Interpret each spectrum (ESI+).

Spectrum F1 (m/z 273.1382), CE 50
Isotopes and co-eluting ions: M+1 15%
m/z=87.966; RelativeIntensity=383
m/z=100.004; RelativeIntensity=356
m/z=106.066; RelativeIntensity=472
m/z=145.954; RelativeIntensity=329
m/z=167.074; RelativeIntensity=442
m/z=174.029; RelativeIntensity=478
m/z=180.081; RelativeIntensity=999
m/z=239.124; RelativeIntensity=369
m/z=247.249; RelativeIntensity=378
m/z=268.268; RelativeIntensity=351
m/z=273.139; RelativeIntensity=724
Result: The ion is C19H17N2+. A better scan would help confirm this. Some main peaks are unassigned, so the spectrum may be mixed. RT = 4.6 min

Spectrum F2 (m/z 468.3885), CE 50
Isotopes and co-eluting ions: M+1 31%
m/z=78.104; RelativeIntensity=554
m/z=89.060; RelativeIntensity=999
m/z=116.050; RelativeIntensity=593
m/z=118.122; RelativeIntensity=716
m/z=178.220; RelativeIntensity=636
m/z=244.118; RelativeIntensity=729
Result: Ion formula probably C24H54NO7+. A better scan would help confirm this. (p = 0.69). RT = 4.5 min

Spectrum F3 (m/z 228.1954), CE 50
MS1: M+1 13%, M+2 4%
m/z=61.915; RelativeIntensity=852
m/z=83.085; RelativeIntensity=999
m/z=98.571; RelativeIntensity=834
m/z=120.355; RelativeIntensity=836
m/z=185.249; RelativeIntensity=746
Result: The ion is C13H26NO2+. A better scan would help confirm this. Some main peaks are unassigned, so the spectrum may be mixed. RT = 4.5 min

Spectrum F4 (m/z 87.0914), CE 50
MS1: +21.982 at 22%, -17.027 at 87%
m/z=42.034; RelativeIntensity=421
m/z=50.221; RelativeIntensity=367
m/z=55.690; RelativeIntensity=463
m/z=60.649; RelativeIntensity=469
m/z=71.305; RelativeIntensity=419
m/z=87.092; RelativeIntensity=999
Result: The ion is C4H11N2+. A better scan would help confirm this. Some main peaks are unassigned, so the spectrum may be mixed. RT = 4.6 min

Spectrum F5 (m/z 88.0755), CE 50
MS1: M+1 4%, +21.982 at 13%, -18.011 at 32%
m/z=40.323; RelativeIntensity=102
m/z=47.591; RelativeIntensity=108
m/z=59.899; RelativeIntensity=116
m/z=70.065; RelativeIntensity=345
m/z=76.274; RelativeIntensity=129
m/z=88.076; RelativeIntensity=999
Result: The ion is C4H10NO+. A better scan would help confirm this. RT = 4.6 min

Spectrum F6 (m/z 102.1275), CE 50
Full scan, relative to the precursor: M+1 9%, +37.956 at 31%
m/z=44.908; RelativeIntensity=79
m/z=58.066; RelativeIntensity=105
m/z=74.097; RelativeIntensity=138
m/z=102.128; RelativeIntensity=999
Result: Ion C6H16N+, likely [M+H]+ of C6H15N; structure open. (p = 0.72). RT = 4.6 min.
Possible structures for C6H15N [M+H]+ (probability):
  Triethylamine, CCN(CC)CC (30%)
  hexylamine, CCCCCCN (16%)
  something else (54%)
Annotated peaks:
  58.066 C3H8N+
  74.097 C4H12N+
  102.128 C6H16N+ precursor

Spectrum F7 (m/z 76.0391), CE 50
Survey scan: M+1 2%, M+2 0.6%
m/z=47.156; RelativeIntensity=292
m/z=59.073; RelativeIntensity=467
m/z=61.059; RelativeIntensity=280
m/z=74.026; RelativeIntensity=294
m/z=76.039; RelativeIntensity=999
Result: Ion formula probably C2H6NO2+. RT = 4.5 min

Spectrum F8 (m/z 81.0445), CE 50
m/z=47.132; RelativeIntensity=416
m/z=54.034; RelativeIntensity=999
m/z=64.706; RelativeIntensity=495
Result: Ion C4H5N2+, likely [M+H]+ of C4H4N2; structure open. A better scan would help confirm this. (p = 0.83) The spectrum may be mixed. RT = 4.6 min.
Possible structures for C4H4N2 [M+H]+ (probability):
  Pyrazine, c1cnccn1 (24%)
  Succinonitrile, N#CCCC#N (4%)
  Pyrimidine, c1cncnc1 (4%)
  Pyridazine, c1ccnnc1 (4%)
  something else (64%)
Annotated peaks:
  54.034 C3H4N+

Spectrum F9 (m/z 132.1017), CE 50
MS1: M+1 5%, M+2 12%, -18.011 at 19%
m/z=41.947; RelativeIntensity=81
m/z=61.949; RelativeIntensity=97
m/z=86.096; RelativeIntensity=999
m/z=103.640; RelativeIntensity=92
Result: Ion C6H14NO2+, likely [M+H]+ of C6H13NO2; structure open. (p = 0.86). RT = 4.5 min.
Possible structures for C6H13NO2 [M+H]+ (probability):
  Isoleucine, CCC(C)C(N)C(=O)O (26%)
  Leucine, CC(C)CC(N)C(=O)O (4%)
  something else (70%)
Annotated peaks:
  86.096 C5H12N+

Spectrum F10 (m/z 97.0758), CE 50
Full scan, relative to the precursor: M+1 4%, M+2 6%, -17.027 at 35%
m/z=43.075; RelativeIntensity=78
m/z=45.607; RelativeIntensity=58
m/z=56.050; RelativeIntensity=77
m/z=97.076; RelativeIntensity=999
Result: The ion is C5H9N2+. A better scan would help confirm this. RT = 4.5 min

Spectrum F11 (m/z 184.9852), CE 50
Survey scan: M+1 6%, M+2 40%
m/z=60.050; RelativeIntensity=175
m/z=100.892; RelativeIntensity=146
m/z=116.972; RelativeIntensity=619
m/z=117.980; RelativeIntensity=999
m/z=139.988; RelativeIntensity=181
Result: Reads as inorganic or metal-containing ion. (p = 0.65). RT = 4.6 min

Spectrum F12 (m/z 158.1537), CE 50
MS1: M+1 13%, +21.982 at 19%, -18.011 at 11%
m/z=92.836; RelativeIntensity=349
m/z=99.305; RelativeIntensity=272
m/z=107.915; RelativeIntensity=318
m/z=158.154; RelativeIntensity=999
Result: Ion formula probably C9H20NO+. A better scan would help confirm this. RT = 4.6 min

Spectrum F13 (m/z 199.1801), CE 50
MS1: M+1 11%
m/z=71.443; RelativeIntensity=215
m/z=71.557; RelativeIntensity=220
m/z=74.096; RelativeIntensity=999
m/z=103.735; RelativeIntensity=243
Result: Ion C11H23N2O+, likely [M+H]+ of C11H22N2O; structure open. A better scan would help confirm this. (p = 0.77). RT = 4.5 min.
Possible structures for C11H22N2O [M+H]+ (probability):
  3-cyclohexyl-1,1-diethylurea, CCN(CC)C(=O)NC1CCCCC1 (34%)
  something else (66%)
Annotated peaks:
  74.096 C4H12N+

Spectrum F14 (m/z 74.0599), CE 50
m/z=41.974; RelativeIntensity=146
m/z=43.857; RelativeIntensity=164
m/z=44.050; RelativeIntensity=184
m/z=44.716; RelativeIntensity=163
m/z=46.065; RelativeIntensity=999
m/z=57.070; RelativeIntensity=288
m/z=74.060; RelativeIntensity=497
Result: Ion C3H8NO+, likely [M+H]+ of C3H7NO; structure open. (p = 0.98) The spectrum may be mixed. RT = 4.5 min.
Possible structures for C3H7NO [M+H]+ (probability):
  Dimethylformamide, CN(C)C=O (37%)
  N-Methylacetamide, CNC(C)=O (8%)
  2-methyloxiran-2-amine, CC1(N)CO1 (3%)
  Propanamide, CCC(N)=O (3%)
  something else (49%)
Annotated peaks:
  44.050 C2H6N+
  46.065 C2H8N+
  74.060 C3H8NO+ precursor

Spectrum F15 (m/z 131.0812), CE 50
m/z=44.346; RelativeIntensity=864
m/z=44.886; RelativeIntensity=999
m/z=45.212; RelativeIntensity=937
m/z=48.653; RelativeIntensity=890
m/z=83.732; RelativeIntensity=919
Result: The ion is C5H11N2O2+. A better scan would help confirm this. The spectrum may be mixed. RT = 4.6 min

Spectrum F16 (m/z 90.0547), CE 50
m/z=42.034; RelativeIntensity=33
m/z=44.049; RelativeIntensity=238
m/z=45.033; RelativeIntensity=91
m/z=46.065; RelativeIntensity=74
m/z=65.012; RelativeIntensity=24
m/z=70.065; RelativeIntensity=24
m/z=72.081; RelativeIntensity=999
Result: The ion is C3H8NO2+. The spectrum may be mixed. RT = 4.6 min

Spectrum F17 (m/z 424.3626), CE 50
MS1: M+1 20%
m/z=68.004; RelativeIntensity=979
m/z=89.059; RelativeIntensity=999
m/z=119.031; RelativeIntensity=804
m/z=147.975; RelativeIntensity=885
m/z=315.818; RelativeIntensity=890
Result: Ion formula probably C22H50NO6+. A better scan would help confirm this. Some main peaks are unassigned, so the spectrum may be mixed. RT = 4.6 min

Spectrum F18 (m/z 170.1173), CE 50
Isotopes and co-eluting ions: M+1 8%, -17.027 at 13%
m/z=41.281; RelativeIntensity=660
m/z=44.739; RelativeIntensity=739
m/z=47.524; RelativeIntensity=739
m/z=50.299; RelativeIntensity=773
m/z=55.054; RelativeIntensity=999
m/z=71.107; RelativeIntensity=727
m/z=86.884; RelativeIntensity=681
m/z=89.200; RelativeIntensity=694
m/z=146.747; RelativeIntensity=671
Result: The ion is C9H16NO2+. A better scan would help confirm this. Some main peaks are unassigned, so the spectrum may be mixed. RT = 4.6 min

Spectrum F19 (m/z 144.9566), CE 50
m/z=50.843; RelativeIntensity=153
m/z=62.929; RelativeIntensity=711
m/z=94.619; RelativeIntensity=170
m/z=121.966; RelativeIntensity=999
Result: Reads as inorganic or metal-containing ion. A better scan would help confirm this. (p = 0.78) The spectrum may be mixed. RT = 4.6 min

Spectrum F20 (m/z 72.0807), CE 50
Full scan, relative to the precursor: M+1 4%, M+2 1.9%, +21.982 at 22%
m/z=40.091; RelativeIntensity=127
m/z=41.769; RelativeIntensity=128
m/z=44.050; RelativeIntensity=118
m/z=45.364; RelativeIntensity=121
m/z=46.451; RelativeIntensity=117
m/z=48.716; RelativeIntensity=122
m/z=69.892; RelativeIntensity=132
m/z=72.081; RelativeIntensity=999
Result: The ion is C4H10N+. RT = 4.6 min

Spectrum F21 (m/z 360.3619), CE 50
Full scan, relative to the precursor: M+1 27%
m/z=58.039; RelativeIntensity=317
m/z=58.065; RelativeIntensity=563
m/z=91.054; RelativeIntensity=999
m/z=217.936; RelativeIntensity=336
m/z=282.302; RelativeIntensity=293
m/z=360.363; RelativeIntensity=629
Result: [M]+ of C25H46N; a weak lead is Cetalkonium, CCCCCCCCCCCCCCCC[N+](C)(C)Cc1ccccc1 or something close to it. Likely class: Benzene and substituted derivatives. (p = 0.67). RT = 4.6 min.
Possible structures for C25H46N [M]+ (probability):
  Cetalkonium, CCCCCCCCCCCCCCCC[N+](C)(C)Cc1ccccc1 (32%)
  something else (68%)
Annotated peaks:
  58.065 C3H8N+
  91.054 C7H7+
  360.363 C25H46N+ precursor

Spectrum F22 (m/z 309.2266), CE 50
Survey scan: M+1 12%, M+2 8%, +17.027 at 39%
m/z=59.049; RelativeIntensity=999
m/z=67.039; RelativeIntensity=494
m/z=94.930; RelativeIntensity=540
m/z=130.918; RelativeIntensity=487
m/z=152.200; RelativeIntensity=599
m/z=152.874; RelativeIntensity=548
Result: The ion is C15H33O6+. A better scan would help confirm this. Some main peaks are unassigned, so the spectrum may be mixed. RT = 4.5 min

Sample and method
Instrument: Thermo Orbitrap Exploris 240
Run type: blank
Project: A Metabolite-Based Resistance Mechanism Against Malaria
